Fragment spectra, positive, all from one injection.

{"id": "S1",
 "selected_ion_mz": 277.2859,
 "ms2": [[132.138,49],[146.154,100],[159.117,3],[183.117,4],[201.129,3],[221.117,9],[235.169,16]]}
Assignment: Small ions: 146.154 C8H20NO+, 132.138 C7H18NO+. Formula: undetermined. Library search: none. tR 81.5 min.

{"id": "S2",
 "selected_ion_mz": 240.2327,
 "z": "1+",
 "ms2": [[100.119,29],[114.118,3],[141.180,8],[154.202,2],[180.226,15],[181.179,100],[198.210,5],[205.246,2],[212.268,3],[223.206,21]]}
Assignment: Ion formula probably C15H30NO+. Much of the strong signal is not assigned to this ion. tR 81.6 min.

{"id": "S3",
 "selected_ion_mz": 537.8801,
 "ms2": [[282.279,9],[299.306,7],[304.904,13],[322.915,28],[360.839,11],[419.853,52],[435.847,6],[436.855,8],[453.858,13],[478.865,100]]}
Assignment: Likely inorganic or metal-containing ion. tR 81.7 min.

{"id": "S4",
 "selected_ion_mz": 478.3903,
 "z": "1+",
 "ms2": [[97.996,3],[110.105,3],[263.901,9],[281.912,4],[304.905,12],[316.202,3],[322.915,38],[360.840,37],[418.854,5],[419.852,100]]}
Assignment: Ion formula probably C29H52NO4+. This scan alone may not settle the call. Much of the strong signal is not assigned to this ion. tR 82.1 min.

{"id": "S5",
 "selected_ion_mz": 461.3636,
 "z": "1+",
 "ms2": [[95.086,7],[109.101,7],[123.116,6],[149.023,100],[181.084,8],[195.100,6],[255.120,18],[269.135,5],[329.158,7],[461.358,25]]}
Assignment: Ion formula probably C29H49O4+. This scan alone may not settle the call. tR 82.3 min.
Candidates for C29H48O4 [M+H]+, with the chance of each: 1-O-decyl 2-O-undecyl benzene-1,2-dicarboxylate, CCCCCCCCCCCOC(=O)c1ccccc1C(=O)OCCCCCCCCCC 0.08; 1-O-decyl 2-O-(9-methyldecyl) benzene-1,2-dicarboxylate, CCCCCCCCCCOC(=O)c1ccccc1C(=O)OCCCCCCCCC(C)C 0.04; not listed 0.88
Assigned peaks: 461.358: precursor; 149.023: C8H5O3+; 123.116: C9H15+; 109.101: C8H13+; 95.086: C7H11+

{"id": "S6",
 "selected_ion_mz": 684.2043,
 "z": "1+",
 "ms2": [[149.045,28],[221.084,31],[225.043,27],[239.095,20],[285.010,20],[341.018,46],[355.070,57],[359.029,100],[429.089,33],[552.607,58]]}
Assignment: Likely siloxane background ion. tR 82.3 min.

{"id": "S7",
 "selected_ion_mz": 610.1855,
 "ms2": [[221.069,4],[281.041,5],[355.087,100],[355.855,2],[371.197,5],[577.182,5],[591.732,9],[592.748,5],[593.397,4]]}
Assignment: Likely siloxane background ion. This scan alone may not settle the call. tR 82.5 min.

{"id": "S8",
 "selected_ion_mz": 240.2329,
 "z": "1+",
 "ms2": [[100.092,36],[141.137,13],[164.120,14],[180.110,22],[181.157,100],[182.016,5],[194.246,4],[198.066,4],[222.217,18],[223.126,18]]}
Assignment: Ion formula probably C15H30NO+. Much of the strong signal is not assigned to this ion. tR 82.7 min.

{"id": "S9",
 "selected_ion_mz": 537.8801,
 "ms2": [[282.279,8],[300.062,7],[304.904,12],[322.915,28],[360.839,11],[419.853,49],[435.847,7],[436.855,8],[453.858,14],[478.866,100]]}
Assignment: Likely inorganic or metal-containing ion. tR 82.8 min.

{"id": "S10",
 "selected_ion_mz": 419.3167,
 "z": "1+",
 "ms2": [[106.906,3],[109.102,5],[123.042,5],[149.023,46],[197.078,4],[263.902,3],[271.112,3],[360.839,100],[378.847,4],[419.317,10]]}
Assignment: Ion C26H43O4+, likely [M+H]+ of C26H42O4; structure open. Much of the strong signal is not assigned to this ion. tR 82.9 min.

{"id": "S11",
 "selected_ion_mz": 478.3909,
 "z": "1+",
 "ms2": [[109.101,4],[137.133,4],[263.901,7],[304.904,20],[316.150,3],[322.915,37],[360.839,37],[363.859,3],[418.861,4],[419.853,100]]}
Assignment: Ion formula probably C29H52NO4+. This scan alone may not settle the call. Much of the strong signal is not assigned to this ion. tR 83.3 min.

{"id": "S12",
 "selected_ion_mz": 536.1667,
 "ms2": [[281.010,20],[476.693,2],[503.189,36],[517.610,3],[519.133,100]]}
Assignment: Likely siloxane background ion. This scan alone may not settle the call. tR 83.4 min.

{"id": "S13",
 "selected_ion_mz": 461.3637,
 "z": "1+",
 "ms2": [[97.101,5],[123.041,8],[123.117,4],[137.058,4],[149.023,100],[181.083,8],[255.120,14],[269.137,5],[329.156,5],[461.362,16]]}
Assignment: [M+H]+ of C29H48O4; a weak lead is 1-O-decyl 2-O-(9-methyldecyl) benzene-1,2-dicarboxylate, CCCCCCCCCCOC(=O)c1ccccc1C(=O)OCCCCCCCCC(C)C or something close to it. Class: Benzene and substituted derivatives. This scan alone may not settle the call. tR 83.4 min.
Candidates for C29H48O4 [M+H]+, with the chance of each: 1-O-decyl 2-O-undecyl benzene-1,2-dicarboxylate, CCCCCCCCCCCOC(=O)c1ccccc1C(=O)OCCCCCCCCCC 0.22; CCCCCCCCCCCCCCOC(=O)c1ccccc1C(=O)OC(C(C)C)C(C)C 0.04; 2-O-heptan-2-yl 1-O-tetradecyl benzene-1,2-dicarboxylate, CCCCCCCCCCCCCCOC(=O)c1ccccc1C(=O)OC(C)CCCCC 0.03; 1-O-decyl 2-O-(9-methyldecyl) benzene-1,2-dicarboxylate, CCCCCCCCCCOC(=O)c1ccccc1C(=O)OCCCCCCCCC(C)C 0.03; not listed 0.68
Assigned peaks: 461.362: precursor; 149.023: C8H5O3+; 123.117: C9H15+; 97.101: C7H13+

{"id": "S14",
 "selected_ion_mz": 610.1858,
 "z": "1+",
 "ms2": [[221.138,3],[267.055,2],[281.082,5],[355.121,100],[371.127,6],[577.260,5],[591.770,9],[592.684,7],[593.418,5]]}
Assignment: Likely siloxane background ion. This scan alone may not settle the call. tR 83.6 min.

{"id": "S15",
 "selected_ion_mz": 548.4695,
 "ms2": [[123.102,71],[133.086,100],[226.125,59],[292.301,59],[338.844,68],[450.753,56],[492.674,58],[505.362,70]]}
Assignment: Ion formula probably C34H62NO4+. This scan alone may not settle the call. tR 83.7 min.

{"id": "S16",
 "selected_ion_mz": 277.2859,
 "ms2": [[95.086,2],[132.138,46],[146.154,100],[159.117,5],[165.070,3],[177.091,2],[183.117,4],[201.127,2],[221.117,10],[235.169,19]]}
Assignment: Small ions: 146.154 C8H20NO+, 132.138 C7H18NO+. Formula: undetermined. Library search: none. tR 83.7 min.

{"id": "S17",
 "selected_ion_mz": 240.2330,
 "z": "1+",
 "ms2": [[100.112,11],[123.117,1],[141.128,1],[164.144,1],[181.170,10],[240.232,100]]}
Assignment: Ion formula probably C15H30NO+. tR 83.8 min.
Assigned peaks: 240.232: precursor; 141.128: C9H17O+ (loss of C6H13N); 123.117: C9H15+ (loss of C6H15NO); 100.112: C6H14N+ (loss of C9H16O)

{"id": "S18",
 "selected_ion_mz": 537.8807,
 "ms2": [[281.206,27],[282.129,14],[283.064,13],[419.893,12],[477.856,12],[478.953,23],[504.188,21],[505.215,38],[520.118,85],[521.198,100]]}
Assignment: Likely inorganic or metal-containing ion. This scan alone may not settle the call. tR 84.0 min.

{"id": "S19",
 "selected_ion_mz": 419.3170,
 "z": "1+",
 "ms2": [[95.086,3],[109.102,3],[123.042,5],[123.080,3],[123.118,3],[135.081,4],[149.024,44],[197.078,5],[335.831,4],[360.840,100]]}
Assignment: Ion C26H43O4+, likely [M+H]+ of C26H42O4; structure open. Much of the strong signal is not assigned to this ion. tR 84.0 min.

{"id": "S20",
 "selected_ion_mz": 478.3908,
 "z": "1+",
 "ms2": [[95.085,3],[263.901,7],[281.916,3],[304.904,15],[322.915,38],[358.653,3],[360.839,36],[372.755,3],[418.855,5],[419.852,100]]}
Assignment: Ion formula probably C29H52NO4+. This scan alone may not settle the call. Much of the strong signal is not assigned to this ion. tR 84.4 min.

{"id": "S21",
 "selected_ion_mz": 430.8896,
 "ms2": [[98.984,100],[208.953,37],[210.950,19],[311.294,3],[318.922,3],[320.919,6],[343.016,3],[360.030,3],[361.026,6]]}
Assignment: Likely inorganic or metal-containing ion. tR 84.4 min.

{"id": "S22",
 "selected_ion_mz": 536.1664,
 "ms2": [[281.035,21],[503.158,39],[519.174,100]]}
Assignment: Likely siloxane background ion. This scan alone may not settle the call. tR 84.5 min.

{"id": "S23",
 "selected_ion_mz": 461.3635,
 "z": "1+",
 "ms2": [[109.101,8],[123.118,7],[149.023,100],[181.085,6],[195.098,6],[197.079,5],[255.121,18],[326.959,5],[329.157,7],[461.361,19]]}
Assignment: [M+H]+ of C29H48O4; a weak lead is 1-O-decyl 2-O-(9-methyldecyl) benzene-1,2-dicarboxylate, CCCCCCCCCCOC(=O)c1ccccc1C(=O)OCCCCCCCCC(C)C or something close to it. Class: Benzene and substituted derivatives. This scan alone may not settle the call. tR 84.5 min.
Candidates for C29H48O4 [M+H]+, with the chance of each: 1-O-decyl 2-O-undecyl benzene-1,2-dicarboxylate, CCCCCCCCCCCOC(=O)c1ccccc1C(=O)OCCCCCCCCCC 0.22; CCCCCCCCCCCCCCOC(=O)c1ccccc1C(=O)OC(C(C)C)C(C)C 0.04; 2-O-heptan-2-yl 1-O-tetradecyl benzene-1,2-dicarboxylate, CCCCCCCCCCCCCCOC(=O)c1ccccc1C(=O)OC(C)CCCCC 0.03; 1-O-decyl 2-O-(9-methyldecyl) benzene-1,2-dicarboxylate, CCCCCCCCCCOC(=O)c1ccccc1C(=O)OCCCCCCCCC(C)C 0.03; not listed 0.68
Assigned peaks: 461.361: precursor; 149.023: C8H5O3+; 123.118: C9H15+; 109.101: C8H13+

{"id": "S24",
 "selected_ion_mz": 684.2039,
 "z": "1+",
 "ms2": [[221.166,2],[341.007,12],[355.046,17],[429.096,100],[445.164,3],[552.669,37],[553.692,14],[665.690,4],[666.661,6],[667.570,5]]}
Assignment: Likely siloxane background ion. This scan alone may not settle the call. tR 84.6 min.

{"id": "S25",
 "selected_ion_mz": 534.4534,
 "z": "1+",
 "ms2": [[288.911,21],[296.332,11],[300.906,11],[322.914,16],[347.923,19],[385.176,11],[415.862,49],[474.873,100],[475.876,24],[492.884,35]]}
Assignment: Formula: undetermined. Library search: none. tR 84.9 min.

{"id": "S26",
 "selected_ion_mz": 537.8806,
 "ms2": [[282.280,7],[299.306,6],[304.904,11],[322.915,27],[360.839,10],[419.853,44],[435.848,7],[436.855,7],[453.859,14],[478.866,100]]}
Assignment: Likely inorganic or metal-containing ion. tR 85.1 min.

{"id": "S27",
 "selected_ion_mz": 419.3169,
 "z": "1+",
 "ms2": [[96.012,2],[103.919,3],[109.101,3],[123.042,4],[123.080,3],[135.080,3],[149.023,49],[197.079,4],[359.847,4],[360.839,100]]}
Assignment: Ion C26H43O4+, likely [M+H]+ of C26H42O4; structure open. Much of the strong signal is not assigned to this ion. tR 85.1 min.

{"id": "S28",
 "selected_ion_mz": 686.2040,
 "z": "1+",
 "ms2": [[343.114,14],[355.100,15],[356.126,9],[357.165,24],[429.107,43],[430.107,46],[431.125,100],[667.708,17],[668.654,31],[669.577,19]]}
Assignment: Likely siloxane background ion. This scan alone may not settle the call. tR 85.2 min.

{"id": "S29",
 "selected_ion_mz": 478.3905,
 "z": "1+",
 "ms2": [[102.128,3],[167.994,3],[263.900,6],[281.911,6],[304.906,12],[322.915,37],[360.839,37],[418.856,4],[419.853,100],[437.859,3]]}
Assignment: Ion formula probably C29H52NO4+. This scan alone may not settle the call. Much of the strong signal is not assigned to this ion. tR 85.5 min.

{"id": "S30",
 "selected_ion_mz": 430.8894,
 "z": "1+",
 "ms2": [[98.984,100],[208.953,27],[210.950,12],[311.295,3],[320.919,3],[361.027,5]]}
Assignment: Likely inorganic or metal-containing ion. tR 85.6 min.

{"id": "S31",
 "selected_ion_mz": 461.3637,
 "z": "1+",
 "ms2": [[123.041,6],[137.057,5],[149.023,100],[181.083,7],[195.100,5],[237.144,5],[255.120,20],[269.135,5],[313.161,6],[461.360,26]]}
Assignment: Ion C29H49O4+, likely [M+H]+ of C29H48O4; structure open. Class: Benzene and substituted derivatives. This scan alone may not settle the call. tR 85.7 min.
Candidates for C29H48O4 [M+H]+, with the chance of each: 1-O-decyl 2-O-undecyl benzene-1,2-dicarboxylate, CCCCCCCCCCCOC(=O)c1ccccc1C(=O)OCCCCCCCCCC 0.13; 2-henicosoxycarbonylbenzoic acid, CCCCCCCCCCCCCCCCCCCCCOC(=O)c1ccccc1C(=O)O 0.08; not listed 0.79
Assigned peaks: 461.360: precursor; 149.023: C8H5O3+

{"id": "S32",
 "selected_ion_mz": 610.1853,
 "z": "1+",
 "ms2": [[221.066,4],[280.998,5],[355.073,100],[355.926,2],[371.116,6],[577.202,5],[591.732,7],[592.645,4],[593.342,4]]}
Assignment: Likely siloxane background ion. This scan alone may not settle the call. tR 85.9 min.

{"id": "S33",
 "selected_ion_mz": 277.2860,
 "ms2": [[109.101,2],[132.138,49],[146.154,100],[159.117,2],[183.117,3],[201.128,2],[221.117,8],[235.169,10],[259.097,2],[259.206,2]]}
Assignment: Small ions: 146.154 C8H20NO+, 132.138 C7H18NO+. Formula: undetermined. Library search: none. tR 86.0 min.

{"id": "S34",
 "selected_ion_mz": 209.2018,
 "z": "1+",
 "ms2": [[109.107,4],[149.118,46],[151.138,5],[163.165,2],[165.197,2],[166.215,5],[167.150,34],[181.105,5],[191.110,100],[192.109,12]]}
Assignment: Ion formula C13H25N2+; adduct and structure open. This scan alone may not settle the call. Much of the strong signal is not assigned to this ion. tR 86.1 min.

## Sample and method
Species: Homo sapiens
Acquired on: LTQ Orbitrap Velos
Study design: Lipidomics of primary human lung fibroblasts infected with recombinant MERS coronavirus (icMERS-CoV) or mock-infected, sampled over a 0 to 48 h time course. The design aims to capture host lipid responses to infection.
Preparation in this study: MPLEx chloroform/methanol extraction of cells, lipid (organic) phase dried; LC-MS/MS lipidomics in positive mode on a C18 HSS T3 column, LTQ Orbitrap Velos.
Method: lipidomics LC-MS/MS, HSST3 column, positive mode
Time: 0 h
Material: primary lung fibroblasts
Treatment: icMERS-CoV infection
Data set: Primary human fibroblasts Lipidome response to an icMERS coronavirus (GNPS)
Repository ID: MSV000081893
